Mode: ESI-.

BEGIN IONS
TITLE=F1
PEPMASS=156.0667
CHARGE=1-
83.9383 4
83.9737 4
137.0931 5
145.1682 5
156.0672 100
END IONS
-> Best ion formula, uncertain: C7H10NO3-. Elutes at 654 s. Collision energy 40.

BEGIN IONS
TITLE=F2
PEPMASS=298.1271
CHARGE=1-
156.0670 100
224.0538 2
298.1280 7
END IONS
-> C12H21NNaO6-; most likely C11H21NO4 as [M-H+HCOONa]-. No structure assigned. Another ion of the same compound would help confirm this. Confidence 0.89. Elutes at 654 s. Collision energy 40.
Peak formulas, by exact mass: 298.1280 C12H21NNaO6- (precursor); 156.0670 C7H10NO3- (C5H11NaO3 lost)

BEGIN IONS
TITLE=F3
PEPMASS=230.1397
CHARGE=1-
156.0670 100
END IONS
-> C11H20NO4-; most likely C11H21NO4 as [M-H]-. No structure assigned. This scan alone may not settle the call. Confidence 0.88. Elutes at 655 s. Collision energy 40.
Possible structures for C11H21NO4 [M-H]- (probability): CC(C)CC(NC(=O)OC(C)(C)C)C(=O)O, p=0.24; Boc-isoleucine, CCC(C)C(NC(=O)OC(C)(C)C)C(=O)O, p=0.06; CC(C)(C)OC(=O)NC(C(=O)O)C(C)(C)C, p=0.05; something else, p=0.65
Peak formulas, by exact mass: 156.0670 C7H10NO3- (C4H10O lost)

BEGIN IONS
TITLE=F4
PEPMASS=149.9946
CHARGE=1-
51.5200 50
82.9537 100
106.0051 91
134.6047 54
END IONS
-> Likely inorganic or metal-containing ion. This scan alone may not settle the call. Confidence 0.77. Elutes at 655 s. Collision energy 40.

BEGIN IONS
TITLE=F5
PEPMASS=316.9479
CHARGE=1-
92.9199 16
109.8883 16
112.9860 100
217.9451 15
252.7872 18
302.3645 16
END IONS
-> Likely inorganic or metal-containing ion. Confidence 0.65. Elutes at 656 s. Collision energy 40.

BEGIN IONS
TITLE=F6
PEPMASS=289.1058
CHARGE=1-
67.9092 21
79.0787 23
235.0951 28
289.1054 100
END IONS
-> Composition C14H18NaO5-; not identified further. Another ion of the same compound would help confirm this. Elutes at 657 s. Collision energy 40.

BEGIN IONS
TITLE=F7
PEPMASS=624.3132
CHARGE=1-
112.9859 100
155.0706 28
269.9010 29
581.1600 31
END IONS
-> Best ion formula, uncertain: C26H52NNaO12P-. Another ion of the same compound would help confirm this. Confidence 0.78. Elutes at 658 s. Collision energy 40.
Peak formulas, by exact mass: 155.0706 C8H11O3-; 112.9859 C2H2NaO4-

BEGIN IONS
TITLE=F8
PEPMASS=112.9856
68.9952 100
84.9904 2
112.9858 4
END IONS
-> Likely Trifluoroacetic acid, O=C(O)C(F)(F)F (C2HF3O2, [M-H]-). Confidence 0.81. Elutes at 658 s. Collision energy 40.
Possible structures for C2HF3O2 [M-H]- (probability): Trifluoroacetic acid, O=C(O)C(F)(F)F, p=0.81; something else, p=0.19
Peak formulas, by exact mass: 112.9858 C2F3O2- (precursor); 68.9952 CF3- (CO2 lost)

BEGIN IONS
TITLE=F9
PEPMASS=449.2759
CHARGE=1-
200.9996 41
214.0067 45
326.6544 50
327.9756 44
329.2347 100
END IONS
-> Best ion formula, uncertain: C22H41O9-. This scan alone may not settle the call. Much of the strong signal is not assigned to this ion. Elutes at 659 s. Collision energy 40.

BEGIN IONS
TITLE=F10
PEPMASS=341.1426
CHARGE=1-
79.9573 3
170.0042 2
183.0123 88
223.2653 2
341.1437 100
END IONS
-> C17H25O5S-; most likely C17H26O5S as [M-H]-. No structure assigned. Confidence 0.89. Elutes at 659 s. Collision energy 40.
Possible structures for C17H26O5S [M-H]- (probability): 11-(4-sulfophenyl)undecanoic acid, O=C(O)CCCCCCCCCCc1ccc(S(=O)(=O)O)cc1 (in silico), p=0.15; 9-(4-sulfophenyl)undecanoic acid, CCC(CCCCCCCC(=O)O)c1ccc(S(=O)(=O)O)cc1, p=0.10; 10-(4-sulfophenyl)undecanoic acid, CC(CCCCCCCCC(=O)O)c1ccc(S(=O)(=O)O)cc1, p=0.03; something else, p=0.72
Peak formulas, by exact mass: 341.1437 C17H25O5S- (precursor); 183.0123 C8H7O3S- (C9H18O2 lost)

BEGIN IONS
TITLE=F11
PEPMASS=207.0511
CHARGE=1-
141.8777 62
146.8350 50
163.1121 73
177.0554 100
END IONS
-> Composition C7H11O7-; not identified further. This scan alone may not settle the call. Elutes at 660 s. Collision energy 40.

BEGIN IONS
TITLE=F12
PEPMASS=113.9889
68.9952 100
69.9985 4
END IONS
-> Likely Trifluoroacetic acid, O=C(O)C(F)(F)F (C2HF3O2, [M-H]-). Likely class: Carboxylic acids and derivatives. The selected precursor is its M+1 isotope peak. Confidence 0.77. Elutes at 660 s. Collision energy 40.

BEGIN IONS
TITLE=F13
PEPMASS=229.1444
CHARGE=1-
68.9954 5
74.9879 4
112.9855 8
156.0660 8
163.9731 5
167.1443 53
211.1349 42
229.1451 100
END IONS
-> [M-H]- of C12H22O4; a weak lead is Dodecanedioic acid, O=C(O)CCCCCCCCCCC(=O)O or something close to it. Confidence 0.52. Elutes at 660 s. Collision energy 40.
Possible structures for C12H22O4 [M-H]- (probability): Dodecanedioic acid, O=C(O)CCCCCCCCCCC(=O)O, p=0.52; 2,6-dimethyldecanedioic acid, CC(CCCC(=O)O)CCCC(C)C(=O)O, p=0.06; something else, p=0.42
Peak formulas, by exact mass: 229.1451 C12H21O4- (precursor); 211.1349 C12H19O3- (H2O lost); 167.1443 C11H19O- (CH2O3 lost)

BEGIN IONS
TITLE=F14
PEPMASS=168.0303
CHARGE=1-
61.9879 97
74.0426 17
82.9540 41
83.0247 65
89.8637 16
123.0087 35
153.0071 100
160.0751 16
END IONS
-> Best ion formula, uncertain: C7H6NO4-. This scan alone may not settle the call. Confidence 0.76. The spectrum may be mixed. Elutes at 660 s. Collision energy 40.

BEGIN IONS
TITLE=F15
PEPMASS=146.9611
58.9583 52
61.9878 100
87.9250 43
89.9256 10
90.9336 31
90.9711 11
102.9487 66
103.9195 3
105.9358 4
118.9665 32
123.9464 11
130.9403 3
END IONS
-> Likely inorganic or metal-containing ion. Confidence 0.80. The spectrum may be mixed. Elutes at 661 s. Collision energy 40.

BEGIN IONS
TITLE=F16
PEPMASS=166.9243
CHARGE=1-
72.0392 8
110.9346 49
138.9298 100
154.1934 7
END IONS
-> Likely inorganic or metal-containing ion. Confidence 0.65. Elutes at 662 s. Collision energy 40.

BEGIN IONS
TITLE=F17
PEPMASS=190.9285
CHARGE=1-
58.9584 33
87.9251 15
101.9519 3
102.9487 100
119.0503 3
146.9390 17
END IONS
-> Likely inorganic or metal-containing ion. Confidence 0.80. Elutes at 662 s. Collision energy 40.

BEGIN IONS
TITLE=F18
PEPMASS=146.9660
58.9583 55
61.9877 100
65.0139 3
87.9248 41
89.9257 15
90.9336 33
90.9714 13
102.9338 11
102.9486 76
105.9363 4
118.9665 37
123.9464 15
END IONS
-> Likely inorganic or metal-containing ion. Confidence 0.80. The spectrum may be mixed. Elutes at 662 s. Collision energy 40.

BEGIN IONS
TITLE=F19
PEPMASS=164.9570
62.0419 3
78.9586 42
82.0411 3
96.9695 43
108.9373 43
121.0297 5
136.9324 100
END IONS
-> Likely inorganic or metal-containing ion. Confidence 0.80. The spectrum may be mixed. Elutes at 663 s. Collision energy 40.

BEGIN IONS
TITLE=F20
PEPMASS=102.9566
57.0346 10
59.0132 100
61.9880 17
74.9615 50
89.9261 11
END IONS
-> Neutral losses: CO to 74.9615. Elutes at 664 s. Collision energy 40.

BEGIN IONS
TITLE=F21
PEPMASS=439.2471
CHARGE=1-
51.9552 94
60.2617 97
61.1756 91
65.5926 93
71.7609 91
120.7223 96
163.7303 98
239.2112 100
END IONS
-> Composition C21H40ClO7-; not identified further. Another ion of the same compound would help confirm this. Much of the strong signal is not assigned to this ion. Elutes at 665 s. Collision energy 40.

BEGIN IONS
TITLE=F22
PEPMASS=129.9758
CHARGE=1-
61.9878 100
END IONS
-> Likely inorganic or metal-containing ion. Confidence 0.65. Elutes at 665 s. Collision energy 40.

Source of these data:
Source: Canis lupus familiaris
Instrument: Thermo Q Exactive Orbitrap
Sample: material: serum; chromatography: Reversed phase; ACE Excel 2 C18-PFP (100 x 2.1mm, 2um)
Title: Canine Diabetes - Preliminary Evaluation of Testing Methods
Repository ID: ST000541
